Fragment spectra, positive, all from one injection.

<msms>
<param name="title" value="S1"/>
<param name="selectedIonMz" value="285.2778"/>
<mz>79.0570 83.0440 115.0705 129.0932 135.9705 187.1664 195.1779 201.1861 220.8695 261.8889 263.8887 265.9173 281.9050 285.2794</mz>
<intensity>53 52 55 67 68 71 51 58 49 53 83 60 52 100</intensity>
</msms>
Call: Tentative composition C18H37O2+. Some main peaks are unassigned, so the spectrum may be mixed. Retention time: 8.3 min.

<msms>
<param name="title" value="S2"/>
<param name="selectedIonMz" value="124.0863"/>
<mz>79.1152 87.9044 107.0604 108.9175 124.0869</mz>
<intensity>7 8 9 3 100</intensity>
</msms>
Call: Ion C6H10N3+, likely [M+H]+ of C6H9N3; structure open. Retention time: 9.2 min.

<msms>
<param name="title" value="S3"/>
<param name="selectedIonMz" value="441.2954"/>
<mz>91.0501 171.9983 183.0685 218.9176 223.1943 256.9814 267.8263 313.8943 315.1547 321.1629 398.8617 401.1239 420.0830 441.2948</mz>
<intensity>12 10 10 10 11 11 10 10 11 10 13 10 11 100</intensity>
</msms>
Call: Tentative composition C26H42NaO4+. Another ion of the same compound would help confirm this. Retention time: 8.9 min.

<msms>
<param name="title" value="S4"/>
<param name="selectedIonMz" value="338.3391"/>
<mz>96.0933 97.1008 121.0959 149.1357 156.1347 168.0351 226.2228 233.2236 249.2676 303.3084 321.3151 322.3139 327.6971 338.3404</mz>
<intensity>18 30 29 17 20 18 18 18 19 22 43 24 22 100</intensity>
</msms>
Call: Tentative composition C22H44NO+. Some main peaks are unassigned, so the spectrum may be mixed. Retention time: 8.5 min.

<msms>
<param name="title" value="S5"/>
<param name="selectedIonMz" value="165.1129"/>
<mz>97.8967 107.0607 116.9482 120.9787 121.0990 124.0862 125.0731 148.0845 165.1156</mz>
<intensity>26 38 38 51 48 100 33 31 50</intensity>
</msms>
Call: Tentative composition C8H13N4+. Retention time: 9.6 min.

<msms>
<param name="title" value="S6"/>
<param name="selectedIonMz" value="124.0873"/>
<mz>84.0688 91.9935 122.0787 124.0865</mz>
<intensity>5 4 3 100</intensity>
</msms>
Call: Tentative composition C6H10N3+. A better scan would help confirm this. Retention time: 8.7 min.

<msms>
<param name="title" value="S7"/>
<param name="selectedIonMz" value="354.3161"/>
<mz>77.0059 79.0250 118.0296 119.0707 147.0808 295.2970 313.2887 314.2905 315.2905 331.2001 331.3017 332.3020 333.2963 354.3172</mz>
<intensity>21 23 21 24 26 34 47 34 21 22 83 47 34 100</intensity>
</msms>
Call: No formula scored well. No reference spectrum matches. Retention time: 8.2 min.

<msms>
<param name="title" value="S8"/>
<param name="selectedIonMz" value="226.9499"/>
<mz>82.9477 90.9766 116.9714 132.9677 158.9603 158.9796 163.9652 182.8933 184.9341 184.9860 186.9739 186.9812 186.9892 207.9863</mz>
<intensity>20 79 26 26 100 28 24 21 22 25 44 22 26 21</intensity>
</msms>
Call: Reads as inorganic or metal-containing ion. A better scan would help confirm this. (p = 0.76). Retention time: 9.4 min.

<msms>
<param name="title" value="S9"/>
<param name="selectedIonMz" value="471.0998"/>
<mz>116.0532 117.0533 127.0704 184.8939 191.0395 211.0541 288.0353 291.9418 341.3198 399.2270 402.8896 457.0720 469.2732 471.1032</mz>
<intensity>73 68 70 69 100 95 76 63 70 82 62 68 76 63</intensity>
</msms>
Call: No formula scored well. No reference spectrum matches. Retention time: 8.9 min.

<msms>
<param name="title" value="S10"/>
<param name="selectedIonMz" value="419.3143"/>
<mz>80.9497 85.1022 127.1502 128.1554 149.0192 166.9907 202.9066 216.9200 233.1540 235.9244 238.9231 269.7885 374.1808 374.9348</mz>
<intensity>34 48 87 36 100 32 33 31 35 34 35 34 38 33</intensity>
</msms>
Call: Tentative composition C26H43O4+. Some main peaks are unassigned, so the spectrum may be mixed. Retention time: 9.0 min.

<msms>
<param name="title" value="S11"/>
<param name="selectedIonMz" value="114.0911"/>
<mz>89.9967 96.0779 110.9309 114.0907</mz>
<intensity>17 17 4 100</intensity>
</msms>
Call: The ion is C6H12NO+. Retention time: 8.8 min.

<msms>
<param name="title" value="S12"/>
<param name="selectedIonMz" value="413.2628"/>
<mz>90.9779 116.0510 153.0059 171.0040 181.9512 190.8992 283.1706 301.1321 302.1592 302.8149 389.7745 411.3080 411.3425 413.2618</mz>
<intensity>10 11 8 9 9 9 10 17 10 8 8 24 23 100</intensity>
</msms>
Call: Tentative composition C24H38NaO4+. A better scan would help confirm this. Retention time: 8.5 min.

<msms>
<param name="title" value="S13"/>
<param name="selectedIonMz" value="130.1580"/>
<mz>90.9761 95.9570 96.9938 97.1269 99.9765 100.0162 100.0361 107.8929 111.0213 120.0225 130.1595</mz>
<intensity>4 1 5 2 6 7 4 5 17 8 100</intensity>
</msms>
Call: Tentative composition C8H20N+. A better scan would help confirm this. Retention time: 9.5 min.

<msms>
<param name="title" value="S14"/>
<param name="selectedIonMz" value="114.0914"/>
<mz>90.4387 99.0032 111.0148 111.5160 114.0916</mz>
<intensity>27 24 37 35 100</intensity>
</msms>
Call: The ion is C6H12NO+. A better scan would help confirm this. Retention time: 8.8 min.

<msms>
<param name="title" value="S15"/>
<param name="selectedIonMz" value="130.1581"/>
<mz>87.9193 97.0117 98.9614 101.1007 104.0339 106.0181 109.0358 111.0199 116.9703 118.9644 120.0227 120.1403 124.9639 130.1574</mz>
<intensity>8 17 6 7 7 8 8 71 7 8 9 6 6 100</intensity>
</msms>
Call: Tentative composition C8H20N+. A better scan would help confirm this. Retention time: 8.9 min.

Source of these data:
Instrument: maXis
Method: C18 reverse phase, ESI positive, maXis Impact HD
Run type: blank
Project: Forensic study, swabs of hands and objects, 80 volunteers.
